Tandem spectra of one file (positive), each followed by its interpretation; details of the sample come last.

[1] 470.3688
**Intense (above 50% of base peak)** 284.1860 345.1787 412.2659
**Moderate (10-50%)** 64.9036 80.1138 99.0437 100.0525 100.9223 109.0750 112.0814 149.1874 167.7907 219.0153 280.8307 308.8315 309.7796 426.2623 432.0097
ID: Ion formula C23H52NO8+; adduct and structure open. A better scan would help confirm this. Retention time: 6.5 min.

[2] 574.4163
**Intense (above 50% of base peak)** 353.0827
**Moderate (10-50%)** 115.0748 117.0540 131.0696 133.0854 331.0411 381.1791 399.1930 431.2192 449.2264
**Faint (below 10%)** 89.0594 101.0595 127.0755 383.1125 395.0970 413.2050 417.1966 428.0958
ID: Ion formula C27H60NO11+; adduct and structure open. A better scan would help confirm this. Much of the strong signal is not assigned to this ion. Retention time: 6.4 min.

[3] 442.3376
**Intense (above 50% of base peak)** 117.0540 [C5H9O3+]
**Moderate (10-50%)** 59.0487 [C3H7O+] 117.0902 [C6H13O2+] 131.0694 [C6H11O3+] 161.0807 [C7H13O4+]
**Faint (below 10%)** 73.0645 [C4H9O+] 99.0436 [C5H7O2+] 115.0748 [C6H11O2+] 128.0702 145.0850 [C7H13O3+] 158.1164 [C8H16NO2+] 175.1316 [C9H19O3+] 211.9661 222.0379 253.9736 431.9951
ID: Tentatively PPG (7), CC(O)COC(C)COC(C)COC(C)COC(C)COC(C)COC(C)CO (C21H44O8, [M+NH4]+). Retention time: 6.4 min.
Candidates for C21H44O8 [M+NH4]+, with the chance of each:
64% PPG (7), CC(O)COC(C)COC(C)COC(C)COC(C)COC(C)COC(C)CO
36% none of these

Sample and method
Source given for the study: environmental samples
MS platform: LTQ Orbitrap Elite
Material: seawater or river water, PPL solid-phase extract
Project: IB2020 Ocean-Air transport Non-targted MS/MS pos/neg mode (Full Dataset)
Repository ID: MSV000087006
